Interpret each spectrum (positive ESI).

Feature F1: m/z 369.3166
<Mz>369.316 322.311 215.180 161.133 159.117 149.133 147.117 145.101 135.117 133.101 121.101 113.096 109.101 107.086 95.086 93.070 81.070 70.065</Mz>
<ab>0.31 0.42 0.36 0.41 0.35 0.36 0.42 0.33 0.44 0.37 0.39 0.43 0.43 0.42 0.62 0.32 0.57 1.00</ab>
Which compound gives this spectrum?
Low-mass fragments fit 161.133 C12H17+, 159.117 C12H15+, 149.133 C11H17+, 147.117 C11H15+, 145.101 C11H13+, 135.117 C10H15+, 133.101 C10H13+, 121.101 C9H13+, 113.096 C7H13O+, 109.101 C8H13+, 107.086 C8H11+, 95.086 C7H11+, 93.070 C7H9+, 81.070 C6H9+, 70.065 C4H8N+. Possible markers: 70.065 (proline immonium). It comes off at 9.5 min.

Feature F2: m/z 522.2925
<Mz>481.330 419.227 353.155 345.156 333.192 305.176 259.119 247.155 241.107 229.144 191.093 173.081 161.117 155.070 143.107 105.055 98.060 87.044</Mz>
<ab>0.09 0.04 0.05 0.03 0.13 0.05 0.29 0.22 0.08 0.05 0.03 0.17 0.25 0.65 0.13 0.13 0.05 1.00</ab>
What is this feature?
Formula candidates: C24H44NO11+ (87% of fragment height). Top candidate: [M+NH4]+ of C24H40O11. If C24H44NO11+: main product ions: 333.192 C16H29O7+, 259.119 C12H19O6+, 247.155 C12H23O5+, 241.107 C12H17O5+, 229.144 C12H21O4+, 173.081 C8H13O4+, 161.117 C8H17O3+, 155.070 C8H11O3+, 143.107 C8H15O2+, 105.055 C4H9O3+, 87.044 C4H7O2+. It comes off at 9.5 min.

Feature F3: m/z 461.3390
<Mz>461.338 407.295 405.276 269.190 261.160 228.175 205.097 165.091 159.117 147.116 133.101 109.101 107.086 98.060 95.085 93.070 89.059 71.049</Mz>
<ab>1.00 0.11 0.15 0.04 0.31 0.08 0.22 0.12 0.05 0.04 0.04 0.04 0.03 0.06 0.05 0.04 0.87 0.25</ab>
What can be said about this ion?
Formula candidates: C27H45N2O4+ (89% of fragment height). Losses from the precursor: C4H8 to 405.276. Low-mass fragments fit 159.117 C12H15+, 98.060 C5H8NO+, 95.085 C7H11+, 89.059 C4H9O2+, 71.049 C4H7O+. Possible markers: 89.059 (polyethylene glycol unit). It comes off at 9.5 min.

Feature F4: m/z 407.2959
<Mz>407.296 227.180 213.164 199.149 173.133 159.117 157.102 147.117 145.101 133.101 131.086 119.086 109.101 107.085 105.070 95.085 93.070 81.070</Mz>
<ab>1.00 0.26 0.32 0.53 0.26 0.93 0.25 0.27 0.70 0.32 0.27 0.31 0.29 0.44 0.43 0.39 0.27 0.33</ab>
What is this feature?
Low-mass fragments fit 173.133 C13H17+, 159.117 C12H15+, 157.102 C12H13+, 147.117 C11H15+, 145.101 C11H13+, 133.101 C10H13+, 131.086 C10H11+, 119.086 C9H11+, 109.101 C8H13+, 107.085 C8H11+, 105.070 C8H9+, 95.085 C7H11+, 93.070 C7H9+, 81.070 C6H9+. It comes off at 9.5 min.

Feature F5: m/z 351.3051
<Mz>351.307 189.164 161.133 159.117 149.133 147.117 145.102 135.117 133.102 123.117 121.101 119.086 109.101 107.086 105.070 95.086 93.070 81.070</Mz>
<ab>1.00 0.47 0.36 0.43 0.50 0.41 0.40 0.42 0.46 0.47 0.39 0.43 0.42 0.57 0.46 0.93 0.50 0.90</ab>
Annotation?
Low-mass fragments fit 161.133 C12H17+, 159.117 C12H15+, 149.133 C11H17+, 147.117 C11H15+, 145.102 C11H13+, 135.117 C10H15+, 133.102 C10H13+, 123.117 C9H15+, 121.101 C9H13+, 119.086 C9H11+, 109.101 C8H13+, 107.086 C8H11+, 105.070 C8H9+, 95.086 C7H11+, 93.070 C7H9+, 81.070 C6H9+. It comes off at 9.5 min.

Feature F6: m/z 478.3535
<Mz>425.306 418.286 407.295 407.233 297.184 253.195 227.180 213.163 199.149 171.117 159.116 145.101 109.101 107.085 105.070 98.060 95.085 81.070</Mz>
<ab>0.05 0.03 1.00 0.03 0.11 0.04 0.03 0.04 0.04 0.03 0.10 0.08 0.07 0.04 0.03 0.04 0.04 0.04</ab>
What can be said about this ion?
[M+NH4]+ of C28H44O5, probably C#CC(C)OC(=O)CCC(C)C1CCC2C3C(O)CC4CC(O)CCC4(C)C3CC(O)C12C. Likely class: Steroids and steroid derivatives. It comes off at 9.5 min.
Peaks:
  425.306 C28H41O3+ (2 H2O + NH3 lost)
  407.295 C28H39O2+ (H9NO3 lost)
  253.195 C19H25+
  213.163 C16H21+
  199.149 C15H19+
  159.116 C12H15+
  145.101 C11H13+
  109.101 C8H13+
  81.070 C6H9+
Possible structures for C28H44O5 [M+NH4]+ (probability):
  0.76 C#CC(C)OC(=O)CCC(C)C1CCC2C3C(O)CC4CC(O)CCC4(C)C3CC(O)C12C
  0.24 something else

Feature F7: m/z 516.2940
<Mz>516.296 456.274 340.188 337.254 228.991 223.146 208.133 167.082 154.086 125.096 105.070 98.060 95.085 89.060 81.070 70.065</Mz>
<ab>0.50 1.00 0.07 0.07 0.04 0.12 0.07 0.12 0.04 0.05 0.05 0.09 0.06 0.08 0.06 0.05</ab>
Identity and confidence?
Ion formula probably C27H43NNaO7+. It comes off at 9.5 min.
Peaks:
  516.296 C27H43NNaO7+ precursor
  340.188 C19H27NNaO3+ (C8H16O4 lost)
  337.254 C24H33O+ (C3H10NNaO6 lost)
  208.133 C12H18NO2+
  125.096 C8H13O+
  105.070 C8H9+
  98.060 C5H8NO+
  95.085 C7H11+
  81.070 C6H9+
  70.065 C4H8N+
Possible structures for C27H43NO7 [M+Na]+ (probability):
  0.24 COC1(C)CCOC(C=CC(C)=CCC2OC(C)C(NC(=O)C=CC(C)OC(C)=O)CC2C)C1O
  0.16 CC(=O)OC(C)C=CC(=O)NC1CC(C)C(CC=C(C)C=CC2OC(C)(C)CC(O)C2O)OC1C
  0.10 COCC1CCOC(C=CC(C)=CCC2OC(C)C(NC(=O)C=CC(C)OC(C)=O)CC2C)C1O
  0.09 CC(=O)OC(C)C=CC(=O)NC1CC(C)C(CC=C(C)C=CC2OC(C)CC(CO)C2O)OC1C
  0.41 something else

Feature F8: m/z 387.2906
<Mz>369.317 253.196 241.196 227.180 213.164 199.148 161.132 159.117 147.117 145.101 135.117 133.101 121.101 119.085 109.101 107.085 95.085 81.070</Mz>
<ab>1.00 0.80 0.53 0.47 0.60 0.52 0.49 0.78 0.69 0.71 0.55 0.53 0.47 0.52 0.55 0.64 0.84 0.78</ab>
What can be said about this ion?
Ion formula C25H39O3+; adduct and structure open. Likely class: Steroids and steroid derivatives. It comes off at 9.5 min.
Peaks:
  253.196 C19H25+ (C6H14O3 lost)
  241.196 C18H25+ (C7H14O3 lost)
  227.180 C17H23+ (C8H16O3 lost)
  213.164 C16H21+ (C9H18O3 lost)
  199.148 C15H19+ (C10H20O3 lost)
  161.132 C12H17+
  159.117 C12H15+
  147.117 C11H15+
  145.101 C11H13+
  135.117 C10H15+
  133.101 C10H13+
  121.101 C9H13+
  119.085 C9H11+
  109.101 C8H13+
  107.085 C8H11+
  95.085 C7H11+
  81.070 C6H9+

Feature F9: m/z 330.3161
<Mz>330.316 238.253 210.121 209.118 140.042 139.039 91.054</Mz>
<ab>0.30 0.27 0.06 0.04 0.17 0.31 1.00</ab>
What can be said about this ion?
Tentatively benzyl-dimethyl-tetradec-1-enylazanium, CCCCCCCCCCCCC=C[N+](C)(C)Cc1ccccc1 or a related isomer (C23H40N, [M]+). It comes off at 9.5 min.
Peaks:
  330.316 C23H40N+ precursor
  238.253 C16H32N+ (C7H8 lost)
  91.054 C7H7+
Possible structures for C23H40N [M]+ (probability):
  0.59 benzyl-dimethyl-tetradec-1-enylazanium, CCCCCCCCCCCCC=C[N+](C)(C)Cc1ccccc1
  0.04 benzyl-dimethyl-tetradec-1-en-3-ylazanium, C=CC(CCCCCCCCCCC)[N+](C)(C)Cc1ccccc1
  0.37 something else

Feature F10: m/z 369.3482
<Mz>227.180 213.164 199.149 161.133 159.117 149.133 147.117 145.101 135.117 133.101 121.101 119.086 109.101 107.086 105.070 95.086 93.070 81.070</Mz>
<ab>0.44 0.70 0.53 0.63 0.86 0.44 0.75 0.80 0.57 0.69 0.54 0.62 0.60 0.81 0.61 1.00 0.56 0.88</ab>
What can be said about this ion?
C22H45N2O2+; most likely C22H44N2O2 as [M+H]+. No structure assigned. A better scan would help confirm this. It comes off at 9.5 min.
Peaks:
  199.149 C15H19+ (C7H26N2O2 lost)
  161.133 C12H17+
  159.117 C12H15+
  149.133 C11H17+
  147.117 C11H15+
  145.101 C11H13+
  135.117 C10H15+
  133.101 C10H13+
  121.101 C9H13+
  119.086 C9H11+
  109.101 C8H13+
  107.086 C8H11+
  105.070 C8H9+
  95.086 C7H11+
  93.070 C7H9+
  81.070 C6H9+

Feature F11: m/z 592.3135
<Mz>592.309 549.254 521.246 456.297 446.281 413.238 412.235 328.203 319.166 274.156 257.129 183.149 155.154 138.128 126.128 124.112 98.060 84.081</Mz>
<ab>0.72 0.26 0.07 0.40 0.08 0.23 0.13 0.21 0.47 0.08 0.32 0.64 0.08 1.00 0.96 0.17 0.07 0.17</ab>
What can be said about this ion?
Low-mass fragments fit 155.154 C9H19N2+, 138.128 C9H16N+, 126.128 C8H16N+, 124.112 C8H14N+, 98.060 C5H8NO+, 84.081 C5H10N+. Possible markers: 84.081 (lysine or pipecolate immonium). It comes off at 9.5 min.

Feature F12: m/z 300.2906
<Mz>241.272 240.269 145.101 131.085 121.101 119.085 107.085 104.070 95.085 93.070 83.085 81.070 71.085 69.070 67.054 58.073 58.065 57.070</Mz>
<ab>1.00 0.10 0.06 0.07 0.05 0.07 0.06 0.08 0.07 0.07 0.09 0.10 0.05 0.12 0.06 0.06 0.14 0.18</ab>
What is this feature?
Ion formula probably C18H38NO2+. Much of the strong signal is not assigned to this ion. It comes off at 9.5 min.

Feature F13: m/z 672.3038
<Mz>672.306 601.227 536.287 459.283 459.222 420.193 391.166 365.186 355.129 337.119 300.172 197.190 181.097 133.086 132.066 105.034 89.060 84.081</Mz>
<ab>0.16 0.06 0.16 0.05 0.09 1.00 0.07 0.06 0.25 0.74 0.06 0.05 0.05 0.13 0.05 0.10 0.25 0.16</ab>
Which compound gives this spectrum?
Ion formula probably C36H42N5O8+. It comes off at 9.5 min.
Peaks:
  672.306 C36H42N5O8+ precursor
  536.287 C29H38N5O5+ (C7H4O3 lost)
  420.193 C24H26N3O4+
  391.166 C23H23N2O4+
  365.186 C22H25N2O3+
  355.129 C19H19N2O5+
  337.119 C19H17N2O4+
  197.190 C13H25O+
  181.097 C9H13N2O2+
  132.066 C5H10NO3+
  105.034 C7H5O+
  84.081 C5H10N+

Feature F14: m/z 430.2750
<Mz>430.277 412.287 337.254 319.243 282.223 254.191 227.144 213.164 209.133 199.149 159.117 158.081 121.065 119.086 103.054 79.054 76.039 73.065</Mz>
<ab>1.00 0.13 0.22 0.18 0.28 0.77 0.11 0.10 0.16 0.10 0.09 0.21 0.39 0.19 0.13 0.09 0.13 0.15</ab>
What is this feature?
Formula candidates: C29H36NO2+ (86% of fragment height). If C29H36NO2+: fragment formulas: 337.254 C24H33O+, 319.243 C24H31+, 282.223 C20H28N+, 254.191 C18H24N+, 227.144 C16H19O+, 213.164 C16H21+, 209.133 C16H17+, 199.149 C15H19+, 159.117 C12H15+, 121.065 C8H9O+, 119.086 C9H11+, 103.054 C8H7+, 79.054 C6H7+, 76.039 C2H6NO2+, 73.065 C4H9O+. It comes off at 9.5 min.

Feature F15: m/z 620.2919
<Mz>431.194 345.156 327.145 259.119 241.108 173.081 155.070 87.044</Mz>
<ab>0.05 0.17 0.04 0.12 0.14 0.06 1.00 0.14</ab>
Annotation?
C28H46NO14+; most likely C28H42O14 as [M+NH4]+. No structure assigned. It comes off at 9.5 min.
Peaks:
  259.119 C12H19O6+
  241.108 C12H17O5+
  173.081 C8H13O4+
  155.070 C8H11O3+
  87.044 C4H7O2+
Possible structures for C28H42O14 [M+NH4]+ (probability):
  0.46 CC1CC(=O)OC(C)CC(=O)OC(C)CC(=O)OC(C)CC(=O)OC(C)CC(=O)OC(C)CC(=O)OC(C)CC(=O)O1
  0.13 CCC1OC(=O)C(CC)OC(=O)C(CC)OC(=O)C(CC)OC(=O)C(CC)OC(=O)C(CC)OC(=O)C(CC)OC1=O
  0.41 something else

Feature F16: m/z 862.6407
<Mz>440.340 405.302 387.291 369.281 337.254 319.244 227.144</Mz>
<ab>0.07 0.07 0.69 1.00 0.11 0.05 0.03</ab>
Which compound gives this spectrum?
Ion formula C50H88NO10+; adduct and structure open. Another ion of the same compound would help confirm this. It comes off at 9.5 min.

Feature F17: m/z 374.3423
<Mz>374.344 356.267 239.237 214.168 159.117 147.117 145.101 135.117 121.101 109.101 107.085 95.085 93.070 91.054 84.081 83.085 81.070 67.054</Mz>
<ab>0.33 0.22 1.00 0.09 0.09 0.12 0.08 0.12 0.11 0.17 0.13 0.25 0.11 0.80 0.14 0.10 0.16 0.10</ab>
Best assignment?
C25H44NO+; most likely C25H44NO as [M]+. No structure assigned. It comes off at 9.6 min.
Peaks:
  374.344 C25H44NO+ precursor
  239.237 C16H31O+ (C9H13N lost)
  159.117 C12H15+
  147.117 C11H15+
  145.101 C11H13+
  135.117 C10H15+
  121.101 C9H13+
  109.101 C8H13+
  107.085 C8H11+
  95.085 C7H11+
  93.070 C7H9+
  91.054 C7H7+
  84.081 C5H10N+
  83.085 C6H11+
  81.070 C6H9+
  67.054 C5H7+
Possible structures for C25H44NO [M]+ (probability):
  0.12 CCCCCCCCCCCC(=O)CCCC[N+](C)(C)Cc1ccccc1 (in silico)
  0.08 CCCCCCCCCCCCC(=O)CCC[N+](C)(C)Cc1ccccc1 (in silico)
  0.80 something else

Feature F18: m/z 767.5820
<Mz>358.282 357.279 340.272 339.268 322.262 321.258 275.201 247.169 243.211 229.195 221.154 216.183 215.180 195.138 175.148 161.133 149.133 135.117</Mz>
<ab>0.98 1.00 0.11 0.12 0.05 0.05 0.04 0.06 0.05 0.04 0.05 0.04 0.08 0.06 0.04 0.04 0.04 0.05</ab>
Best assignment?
Tentatively CC(CCC(=O)OC1CCC2(C)C(CCC3C2CC(O)C2(C)C(C(C)CCC(=O)O)CCC32)C1)C1CCC2C3CCC4CC(O)CCC4(C)C3CC(O)C12C or a related isomer (C48H78O7, [M+H]+). Likely class: Steroids and steroid derivatives. It comes off at 9.6 min.
Peaks:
  357.279 C24H37O2+
  339.268 C24H35O+
  321.258 C24H33+
  275.201 C18H27O2+
  247.169 C16H23O2+
  243.211 C18H27+
  221.154 C14H21O2+
  215.180 C16H23+
  195.138 C12H19O2+
  161.133 C12H17+
  149.133 C11H17+
  135.117 C10H15+
Possible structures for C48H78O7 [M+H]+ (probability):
  0.12 CC(CCC(=O)OC1CCC2(C)C(C1)CC(O)C1C2CCC2(C)C(C(C)CCC(=O)O)CCC12)C1CCC2C3C(O)CC4CC(O)CCC4(C)C3CCC12C
  0.08 CC(CCC(=O)OC1CCC2(C)C(CCC3C2CC(O)C2(C)C(C(C)CCC(=O)O)CCC32)C1)C1CCC2C3CCC4CC(O)CCC4(C)C3CC(O)C12C
  0.03 CC(CCC(=O)O)C1CCC2C3C(O)CC4CC(OC(=O)CCC(C)C5CCC6C7CCC8CC(O)CCC8(C)C7CC(O)C56C)CCC4(C)C3CCC12C
  0.03 CC(CCC(=O)OC1CCC2(C)C(C1)CC(O)C1C2CCC2(C)C(C(C)CCC(=O)O)CCC12)C1CCC2C3CC(O)C4CC(O)CCC4(C)C3CCC12C
  0.03 CC(CCC(=O)OC1CC2CC(O)CCC2(C)C2CCC3(C)C(C(C)CCC(=O)O)CCC3C12)C1CCC2C3C(O)CC4CC(O)CCC4(C)C3CCC12C
  0.71 something else

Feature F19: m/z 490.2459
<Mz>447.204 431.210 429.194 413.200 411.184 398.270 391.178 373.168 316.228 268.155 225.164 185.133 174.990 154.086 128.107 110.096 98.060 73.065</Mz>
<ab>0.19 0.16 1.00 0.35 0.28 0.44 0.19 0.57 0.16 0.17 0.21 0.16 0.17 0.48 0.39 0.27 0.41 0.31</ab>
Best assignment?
Low-mass fragments fit 154.086 C8H12NO2+, 128.107 C7H14NO+, 110.096 C7H12N+, 98.060 C5H8NO+, 73.065 C4H9O+. It comes off at 9.6 min.

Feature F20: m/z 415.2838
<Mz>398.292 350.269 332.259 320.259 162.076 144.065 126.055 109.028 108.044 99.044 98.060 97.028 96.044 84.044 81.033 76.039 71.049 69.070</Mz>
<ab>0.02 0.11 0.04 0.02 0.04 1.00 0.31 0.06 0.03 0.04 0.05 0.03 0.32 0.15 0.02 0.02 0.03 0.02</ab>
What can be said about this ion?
Low-mass fragments fit 144.065 C6H10NO3+, 126.055 C6H8NO2+, 96.044 C5H6NO+, 84.044 C4H6NO+. It comes off at 9.6 min.

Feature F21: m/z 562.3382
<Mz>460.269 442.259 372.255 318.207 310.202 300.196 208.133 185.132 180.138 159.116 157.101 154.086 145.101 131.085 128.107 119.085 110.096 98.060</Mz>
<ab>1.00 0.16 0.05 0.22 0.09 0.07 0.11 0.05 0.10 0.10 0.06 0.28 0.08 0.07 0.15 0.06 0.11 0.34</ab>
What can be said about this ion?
Tentatively CCCC(=O)OC(C)C=CC(=O)NC1CC(C)C(CC=C(C)C=CC2CC3(CO3)CC(CC(=O)OC)O2)OC1C or a related isomer (C31H47NO8, [M+H]+). It comes off at 9.6 min.
Peaks:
  460.269 C26H38NO6+ (C5H10O2 lost)
  442.259 C26H36NO5+ (C5H12O3 lost)
  372.255 C23H34NO3+ (C8H14O5 lost)
  318.207 C19H28NO3+
  310.202 C17H28NO4+
  300.196 C19H26NO2+
  208.133 C12H18NO2+
  185.132 C14H17+
  180.138 C11H18NO+
  159.116 C12H15+
  157.101 C12H13+
  154.086 C8H12NO2+
  145.101 C11H13+
  131.085 C10H11+
  128.107 C7H14NO+
  119.085 C9H11+
  110.096 C7H12N+
  98.060 C5H8NO+

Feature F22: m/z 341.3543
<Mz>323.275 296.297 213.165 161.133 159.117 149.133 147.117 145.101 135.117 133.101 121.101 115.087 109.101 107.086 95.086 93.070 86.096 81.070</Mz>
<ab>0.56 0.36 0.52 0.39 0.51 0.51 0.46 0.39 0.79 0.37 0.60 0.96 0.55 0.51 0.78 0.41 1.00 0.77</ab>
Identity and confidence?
C21H45N2O+; most likely C21H44N2O as [M+H]+. No structure assigned. A better scan would help confirm this. It comes off at 9.6 min.
Peaks:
  161.133 C12H17+ (C9H28N2O lost)
  149.133 C11H17+ (C10H28N2O lost)
  147.117 C11H15+ (C10H30N2O lost)
  135.117 C10H15+
  133.101 C10H13+
  121.101 C9H13+
  115.087 C5H11N2O+
  109.101 C8H13+
  107.086 C8H11+
  95.086 C7H11+
  93.070 C7H9+
  86.096 C5H12N+
  81.070 C6H9+

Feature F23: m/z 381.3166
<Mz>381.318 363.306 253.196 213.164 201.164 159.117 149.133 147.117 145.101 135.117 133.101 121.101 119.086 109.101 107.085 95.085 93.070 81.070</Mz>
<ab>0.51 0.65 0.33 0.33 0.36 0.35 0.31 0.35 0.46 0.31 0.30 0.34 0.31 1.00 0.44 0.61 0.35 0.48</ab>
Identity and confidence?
Losses from the precursor: H2O to 363.306. Low-mass fragments fit 159.117 C12H15+, 149.133 C11H17+, 147.117 C11H15+, 145.101 C11H13+, 135.117 C10H15+, 133.101 C10H13+, 121.101 C9H13+, 119.086 C9H11+, 109.101 C8H13+, 107.085 C8H11+, 95.085 C7H11+, 93.070 C7H9+, 81.070 C6H9+. It comes off at 9.6 min.

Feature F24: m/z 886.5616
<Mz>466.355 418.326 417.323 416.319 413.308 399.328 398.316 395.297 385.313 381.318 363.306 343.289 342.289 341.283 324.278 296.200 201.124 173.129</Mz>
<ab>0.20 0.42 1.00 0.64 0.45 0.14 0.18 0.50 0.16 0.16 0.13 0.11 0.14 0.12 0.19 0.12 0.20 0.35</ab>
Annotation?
Low-mass fragments fit 173.129 C8H17N2O2+. It comes off at 9.6 min.

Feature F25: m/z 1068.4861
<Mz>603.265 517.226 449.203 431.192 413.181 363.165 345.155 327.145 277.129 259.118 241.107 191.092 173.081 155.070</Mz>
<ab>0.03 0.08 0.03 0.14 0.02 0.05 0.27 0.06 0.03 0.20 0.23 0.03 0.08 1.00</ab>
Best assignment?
C48H78NO25+; most likely C48H74O25 as [M+NH4]+. No structure assigned. Likely class: Carboxylic acids and derivatives. It comes off at 9.6 min.
Peaks:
  517.226 C24H37O12+
  431.192 C20H31O10+
  363.165 C16H27O9+
  345.155 C16H25O8+
  327.145 C16H23O7+
  259.118 C12H19O6+
  241.107 C12H17O5+
  173.081 C8H13O4+
  155.070 C8H11O3+
Possible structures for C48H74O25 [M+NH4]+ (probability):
  0.21 CC(O)CC(=O)OC(C)CC(=O)OC(C)CC(=O)OC(C)CC(=O)OC(C)CC(=O)OC(C)CC(=O)OC(C)CC(=O)OC(C)CC(=O)OC(C)CC(=O)OC(C)CC(=O)OC(C)CC(=O)OC(C)CC(=O)O (in silico)
  0.79 something else

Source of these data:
Organism: Burkholderia
Instrument: Orbitrap ID-X
Preparation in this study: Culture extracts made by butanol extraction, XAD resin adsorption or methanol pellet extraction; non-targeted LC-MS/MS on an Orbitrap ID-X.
Study design: Lasso peptide biosynthetic gene clusters were expressed in heterologous hosts (Burkholderia, Escherichia coli, Streptomyces coelicolor). Cultures were grown in different media and extracted with several methods, with empty-vector strains as controls.
Sample: extract: butanol; method: Orbitrap ID-X LC-MS/MS; medium: 2S4G
Study: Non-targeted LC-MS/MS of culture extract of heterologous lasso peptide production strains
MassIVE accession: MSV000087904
